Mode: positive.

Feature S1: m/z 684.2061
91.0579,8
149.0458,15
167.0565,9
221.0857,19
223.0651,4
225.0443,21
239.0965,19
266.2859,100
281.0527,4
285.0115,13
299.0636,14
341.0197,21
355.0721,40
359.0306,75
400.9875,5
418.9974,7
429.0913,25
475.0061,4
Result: Likely siloxane background ion. (p = 0.95). RT 22.0 min.

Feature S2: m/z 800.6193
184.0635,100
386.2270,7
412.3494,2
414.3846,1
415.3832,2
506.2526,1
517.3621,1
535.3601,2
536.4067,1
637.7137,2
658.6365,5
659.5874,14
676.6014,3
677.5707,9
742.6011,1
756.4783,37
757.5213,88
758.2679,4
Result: Composition C45H87NO8P+; not identified further. A better scan would help confirm this. Much of the strong signal is not assigned to this ion. RT 21.8 min.

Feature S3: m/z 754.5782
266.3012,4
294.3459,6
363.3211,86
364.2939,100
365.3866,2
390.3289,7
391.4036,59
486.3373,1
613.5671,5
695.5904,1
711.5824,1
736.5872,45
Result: Best ion formula, uncertain: C43H81NO7P+. RT 22.6 min.

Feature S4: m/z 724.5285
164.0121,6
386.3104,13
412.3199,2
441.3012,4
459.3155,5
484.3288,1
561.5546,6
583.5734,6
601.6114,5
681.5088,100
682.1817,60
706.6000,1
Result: Ion C39H76NNaO7P+, likely [M+Na]+ of C39H76NO7P; structure open. Likely class: Glycerophospholipids. A better scan would help confirm this. (p = 0.88). RT 21.9 min.

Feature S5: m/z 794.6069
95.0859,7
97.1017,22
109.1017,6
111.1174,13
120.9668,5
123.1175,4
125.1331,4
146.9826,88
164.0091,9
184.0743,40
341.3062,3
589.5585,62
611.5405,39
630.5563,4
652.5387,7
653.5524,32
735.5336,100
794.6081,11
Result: Tentatively the lipid PC O-36:2 (C44H86NO7P, [M+Na]+). (p = 0.64). RT 21.9 min.
Annotated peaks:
- 794.6081 C44H86NNaO7P+ precursor
- 735.5336 C41H77NaO7P+
- 611.5405 C39H72NaO3+
- 164.0091 C2H8NNaO4P+
- 146.9826 C2H5NaO4P+
- 125.1331 C9H17+
- 123.1175 C9H15+
- 111.1174 C8H15+
- 109.1017 C8H13+
- 97.1017 C7H13+
- 95.0859 C7H11+

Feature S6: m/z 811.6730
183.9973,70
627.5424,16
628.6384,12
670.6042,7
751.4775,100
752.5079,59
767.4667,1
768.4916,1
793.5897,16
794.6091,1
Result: Best ion formula, uncertain: C47H92N2O6P+. A better scan would help confirm this. Much of the strong signal is not assigned to this ion. RT 22.6 min.

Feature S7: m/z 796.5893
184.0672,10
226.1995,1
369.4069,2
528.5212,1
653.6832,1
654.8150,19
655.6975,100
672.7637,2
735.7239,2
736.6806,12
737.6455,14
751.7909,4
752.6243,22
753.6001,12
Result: Best ion formula, uncertain: C45H83NO8P+. Much of the strong signal is not assigned to this ion. RT 22.8 min.

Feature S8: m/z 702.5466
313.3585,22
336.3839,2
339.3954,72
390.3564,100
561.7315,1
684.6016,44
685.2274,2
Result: Composition C39H77NO7P+; not identified further. A better scan would help confirm this. RT 21.9 min.

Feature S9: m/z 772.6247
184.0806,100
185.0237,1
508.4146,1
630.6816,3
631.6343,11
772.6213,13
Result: Best ion formula, uncertain: C44H87NO7P+. RT 22.0 min.

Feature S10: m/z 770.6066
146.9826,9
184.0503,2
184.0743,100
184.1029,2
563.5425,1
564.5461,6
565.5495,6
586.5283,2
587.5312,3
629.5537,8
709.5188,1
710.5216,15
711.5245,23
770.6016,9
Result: Best ion formula, uncertain: C42H86NNaO7P+. Likely class: Glycerophospholipids. (p = 0.81). RT 21.8 min.
Annotated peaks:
- 770.6016 C42H86NNaO7P+ precursor
- 146.9826 C2H5NaO4P+

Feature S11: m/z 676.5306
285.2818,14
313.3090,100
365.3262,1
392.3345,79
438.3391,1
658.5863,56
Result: Best ion formula, uncertain: C37H75NO7P+. A better scan would help confirm this. RT 21.8 min.

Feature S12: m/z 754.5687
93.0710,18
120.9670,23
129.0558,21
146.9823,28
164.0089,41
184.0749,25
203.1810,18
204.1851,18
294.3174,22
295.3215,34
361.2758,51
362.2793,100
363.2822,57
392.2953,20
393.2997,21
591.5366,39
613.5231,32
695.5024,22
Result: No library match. Formula: undetermined. By mass alone: 129.0558 C6H9O3+, 93.0710 C7H9+. RT 22.1 min.

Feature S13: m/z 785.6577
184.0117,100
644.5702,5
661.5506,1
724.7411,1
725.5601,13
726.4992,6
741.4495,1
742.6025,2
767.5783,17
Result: Best ion formula, uncertain: C45H90N2O6P+. A better scan would help confirm this. RT 22.5 min.

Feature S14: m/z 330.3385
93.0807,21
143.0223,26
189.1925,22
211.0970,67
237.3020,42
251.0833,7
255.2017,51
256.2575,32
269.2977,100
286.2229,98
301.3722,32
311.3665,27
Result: Composition C20H44NO2+; not identified further. Much of the strong signal is not assigned to this ion. RT 22.7 min.

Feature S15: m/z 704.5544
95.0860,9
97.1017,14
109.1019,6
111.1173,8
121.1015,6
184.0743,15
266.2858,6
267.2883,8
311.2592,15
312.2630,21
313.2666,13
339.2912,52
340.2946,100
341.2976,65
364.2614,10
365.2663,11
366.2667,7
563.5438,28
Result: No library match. Formula: undetermined. By mass alone: 121.1015 C9H13+, 111.1173 C8H15+, 109.1019 C8H13+, 97.1017 C7H13+, 95.0860 C7H11+. RT 22.1 min.

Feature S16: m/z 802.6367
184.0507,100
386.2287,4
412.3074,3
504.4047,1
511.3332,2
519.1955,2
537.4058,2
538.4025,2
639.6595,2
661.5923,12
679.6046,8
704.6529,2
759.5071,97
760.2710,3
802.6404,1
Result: Best ion formula, uncertain: C45H89NO8P+. Likely class: Glycerophospholipids. (p = 0.72). RT 22.7 min.
Annotated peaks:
- 802.6404 C45H89NO8P+ precursor
- 679.6046 C39H84O6P+
- 661.5923 C39H82O5P+

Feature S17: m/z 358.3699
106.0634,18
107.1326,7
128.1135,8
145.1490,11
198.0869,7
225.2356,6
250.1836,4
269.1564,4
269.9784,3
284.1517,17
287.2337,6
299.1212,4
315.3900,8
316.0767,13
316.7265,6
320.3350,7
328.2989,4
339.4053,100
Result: Best ion formula, uncertain: C22H48NO2+. A better scan would help confirm this. RT 22.7 min.

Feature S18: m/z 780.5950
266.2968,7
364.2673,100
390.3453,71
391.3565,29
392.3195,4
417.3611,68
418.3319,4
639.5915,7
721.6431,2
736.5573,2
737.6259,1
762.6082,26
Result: Best ion formula, uncertain: C45H83NO7P+. RT 22.7 min.

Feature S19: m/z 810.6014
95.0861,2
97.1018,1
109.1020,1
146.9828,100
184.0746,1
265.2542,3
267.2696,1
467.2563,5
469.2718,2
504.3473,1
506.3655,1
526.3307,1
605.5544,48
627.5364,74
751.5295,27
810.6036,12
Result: Best ion formula, uncertain: C44H86NNaO8P+. A better scan would help confirm this. (p = 0.86). RT 22.4 min.
Annotated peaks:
- 810.6036 C44H86NNaO8P+ precursor
- 751.5295 C41H77NaO8P+
- 605.5544 C39H73O4+
- 467.2563 C23H41NaO6P+
- 146.9828 C2H5NaO4P+

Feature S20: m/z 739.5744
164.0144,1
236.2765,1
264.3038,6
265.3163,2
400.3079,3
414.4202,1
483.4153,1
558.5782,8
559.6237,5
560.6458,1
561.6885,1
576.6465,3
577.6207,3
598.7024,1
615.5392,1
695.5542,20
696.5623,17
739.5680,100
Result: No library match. Formula candidates: C40H81N2NaO6P+ (59% of fragment height). RT 22.7 min.

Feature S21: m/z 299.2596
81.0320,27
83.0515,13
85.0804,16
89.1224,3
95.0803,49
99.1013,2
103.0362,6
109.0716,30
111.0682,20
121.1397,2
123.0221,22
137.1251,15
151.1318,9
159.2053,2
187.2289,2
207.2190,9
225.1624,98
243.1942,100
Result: Composition C18H35O3+; not identified further. A better scan would help confirm this. Much of the strong signal is not assigned to this ion. RT 22.9 min.

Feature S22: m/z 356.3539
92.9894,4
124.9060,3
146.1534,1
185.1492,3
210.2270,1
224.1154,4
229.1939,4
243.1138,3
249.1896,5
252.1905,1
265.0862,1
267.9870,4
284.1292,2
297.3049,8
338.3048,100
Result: Best ion formula, uncertain: C22H46NO2+. Much of the strong signal is not assigned to this ion. RT 22.8 min.

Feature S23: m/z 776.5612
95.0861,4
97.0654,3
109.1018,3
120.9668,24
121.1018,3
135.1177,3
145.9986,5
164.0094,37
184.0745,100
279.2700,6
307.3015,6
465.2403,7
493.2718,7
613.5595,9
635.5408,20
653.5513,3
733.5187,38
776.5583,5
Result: Best ion formula, uncertain: C43H80NNaO7P+. (p = 0.54). RT 22.7 min.
Annotated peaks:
- 776.5583 C43H80NNaO7P+ precursor
- 733.5187 C41H75NaO7P+
- 635.5408 C41H72NaO3+
- 613.5595 C41H73O3+
- 493.2718 C25H43NaO6P+
- 465.2403 C23H39NaO6P+
- 307.3015 C21H39O+
- 279.2700 C19H35O+
- 164.0094 C2H8NNaO4P+
- 145.9986 C2H6NNaO3P+

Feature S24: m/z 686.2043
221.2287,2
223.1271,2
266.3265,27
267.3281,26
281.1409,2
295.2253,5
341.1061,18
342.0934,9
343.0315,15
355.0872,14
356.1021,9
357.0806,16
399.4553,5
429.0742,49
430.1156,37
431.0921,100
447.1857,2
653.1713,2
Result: Likely siloxane background ion. A better scan would help confirm this. (p = 0.93). RT 22.0 min.

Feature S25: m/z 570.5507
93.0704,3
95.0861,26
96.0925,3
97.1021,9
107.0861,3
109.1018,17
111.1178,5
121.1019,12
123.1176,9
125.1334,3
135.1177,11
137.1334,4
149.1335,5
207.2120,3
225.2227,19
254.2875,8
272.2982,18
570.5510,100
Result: Best ion formula, uncertain: C35H72NO4+. A better scan would help confirm this. (p = 0.59). RT 22.8 min.
Annotated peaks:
- 570.5510 C35H72NO4+ precursor
- 225.2227 C15H29O+
- 207.2120 C15H27+
- 149.1335 C11H17+
- 137.1334 C10H17+
- 135.1177 C10H15+
- 125.1334 C9H17+
- 123.1176 C9H15+
- 121.1019 C9H13+
- 111.1178 C8H15+
- 109.1018 C8H13+
- 107.0861 C8H11+
- 97.1021 C7H13+
- 95.0861 C7H11+
- 93.0704 C7H9+

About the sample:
Sample origin: Homo sapiens
Instrument: LTQ Orbitrap Velos
Study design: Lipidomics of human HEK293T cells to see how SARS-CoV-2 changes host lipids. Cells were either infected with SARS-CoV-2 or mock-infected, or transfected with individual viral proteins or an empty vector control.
Sample: time: 48 h; material: cells; strain: HEK293T; treatment: viral protein orf8 plasmid
Project: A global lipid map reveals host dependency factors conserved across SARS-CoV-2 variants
